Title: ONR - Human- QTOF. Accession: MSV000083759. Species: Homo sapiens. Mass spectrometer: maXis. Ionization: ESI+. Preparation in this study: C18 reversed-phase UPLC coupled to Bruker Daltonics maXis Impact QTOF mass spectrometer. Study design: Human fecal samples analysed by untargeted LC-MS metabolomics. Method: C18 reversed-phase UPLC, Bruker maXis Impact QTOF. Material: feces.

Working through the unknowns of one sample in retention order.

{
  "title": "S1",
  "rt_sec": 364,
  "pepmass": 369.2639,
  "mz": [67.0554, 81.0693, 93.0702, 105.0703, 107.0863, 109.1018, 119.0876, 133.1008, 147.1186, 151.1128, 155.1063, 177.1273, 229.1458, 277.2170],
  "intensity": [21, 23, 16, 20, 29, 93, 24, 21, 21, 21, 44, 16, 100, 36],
  "ion": ["", "C6H9+", "C7H9+", "C8H9+", "C8H11+", "C8H13+", "", "C10H13+", "", "C10H15O+", "C9H15O2+", "C12H17O+", "", "C18H29O2+"]
}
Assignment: Likely formula C21H36O5 ([M+H]+, ion C21H37O5+).

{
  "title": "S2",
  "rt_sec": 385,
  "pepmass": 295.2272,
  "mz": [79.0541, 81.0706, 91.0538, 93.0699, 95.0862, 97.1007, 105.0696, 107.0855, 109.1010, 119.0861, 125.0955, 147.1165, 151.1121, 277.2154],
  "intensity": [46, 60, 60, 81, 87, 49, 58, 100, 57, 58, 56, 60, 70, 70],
  "ion": ["C6H7+", "C6H9+", "C7H7+", "C7H9+", "C7H11+", "C7H13+", "C8H9+", "C8H11+", "C8H13+", "C9H11+", "C8H13O+", "C11H15+", "C10H15O+", ""]
}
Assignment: Likely formula C18H30O3 ([M+H]+, ion C18H31O3+). Class: Fatty Acyls.

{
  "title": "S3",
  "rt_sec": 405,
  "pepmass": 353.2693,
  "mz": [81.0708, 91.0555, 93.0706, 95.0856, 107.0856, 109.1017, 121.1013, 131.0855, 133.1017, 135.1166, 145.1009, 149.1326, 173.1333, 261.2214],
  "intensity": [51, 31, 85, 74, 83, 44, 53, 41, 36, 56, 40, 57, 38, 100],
  "ion": ["C6H9+", "", "C7H9+", "C7H11+", "C8H11+", "C8H13+", "C9H13+", "C10H11+", "C10H13+", "C10H15+", "C11H13+", "C11H17+", "C13H17+", "C18H29O+"]
}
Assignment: Tentatively the lipid MG 18:3 (C21H36O4, [M+H]+).

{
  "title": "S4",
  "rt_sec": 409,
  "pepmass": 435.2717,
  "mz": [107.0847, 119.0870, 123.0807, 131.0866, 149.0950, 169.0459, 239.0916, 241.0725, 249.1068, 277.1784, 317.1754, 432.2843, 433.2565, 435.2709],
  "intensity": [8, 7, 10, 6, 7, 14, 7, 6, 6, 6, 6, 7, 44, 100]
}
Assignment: Fragments with one fitting formula: 123.0807 C8H11O+. Formula: undetermined. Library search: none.

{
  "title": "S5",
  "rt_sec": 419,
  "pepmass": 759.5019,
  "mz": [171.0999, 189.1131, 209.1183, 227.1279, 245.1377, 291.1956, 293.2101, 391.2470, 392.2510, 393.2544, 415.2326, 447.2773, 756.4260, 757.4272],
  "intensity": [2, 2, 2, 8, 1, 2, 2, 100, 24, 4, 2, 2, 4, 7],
  "ion": ["", "", "", "C12H19O4+", "", "", "", "C21H36NaO5+", "", "", "", "", "", ""]
}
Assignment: Tentatively the lipid MG 18:3;O (C21H36O5, [2M+Na]+). Another ion of the same compound would help confirm this.

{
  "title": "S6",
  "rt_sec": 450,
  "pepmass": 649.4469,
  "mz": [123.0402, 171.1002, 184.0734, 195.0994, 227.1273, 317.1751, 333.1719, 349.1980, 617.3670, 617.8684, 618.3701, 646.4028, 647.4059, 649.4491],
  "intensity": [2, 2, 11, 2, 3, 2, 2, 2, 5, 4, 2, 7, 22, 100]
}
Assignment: Formula: undetermined. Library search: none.

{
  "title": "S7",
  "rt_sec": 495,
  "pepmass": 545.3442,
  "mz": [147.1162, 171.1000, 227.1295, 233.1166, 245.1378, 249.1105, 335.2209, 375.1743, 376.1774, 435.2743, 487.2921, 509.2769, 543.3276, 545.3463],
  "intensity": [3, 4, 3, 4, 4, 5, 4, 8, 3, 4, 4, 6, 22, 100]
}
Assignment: Tentative composition C30H50NaO7+. This scan alone may not settle the call.

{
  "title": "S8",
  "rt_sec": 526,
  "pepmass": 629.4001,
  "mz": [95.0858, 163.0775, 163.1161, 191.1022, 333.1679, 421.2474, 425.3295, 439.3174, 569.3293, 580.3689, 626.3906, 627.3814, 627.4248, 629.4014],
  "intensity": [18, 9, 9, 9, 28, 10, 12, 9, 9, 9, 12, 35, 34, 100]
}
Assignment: Fragments with one fitting formula: 95.0858 C7H11+. Formula: undetermined. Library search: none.
